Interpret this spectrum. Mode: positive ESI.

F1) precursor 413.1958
79.0548:36 81.0705:53[C6H9+] 83.0863:61[C6H11+] 93.0705:25 95.0497:31 95.0861:57[C7H11+] 98.9846:42 99.0447:20 101.0966:42[C6H13O+] 105.0704:999[C8H9+] 107.0860:30 109.0653:21 109.1016:54[C8H13+] 119.0494:51[C8H7O+] 119.0862:21 121.1015:30 123.0806:22 123.1172:21 125.0002:27 127.0758:21 135.1170:20 138.9792:79 156.9898:210 213.0525:109 313.1414:68 372.1663:151
-> Best ion formula, uncertain: C24H29O6+. Observed at 622 s.

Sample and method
Organism listed for the study: Lingulodinium
Mass spectrometer: Q Exactive
Preparation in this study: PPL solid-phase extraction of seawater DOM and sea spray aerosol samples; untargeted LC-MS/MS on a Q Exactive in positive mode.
Setting: coastal pier, red tide bloom
Method: positive mode
Material: sea spray aerosol (PPL extracted)
Title: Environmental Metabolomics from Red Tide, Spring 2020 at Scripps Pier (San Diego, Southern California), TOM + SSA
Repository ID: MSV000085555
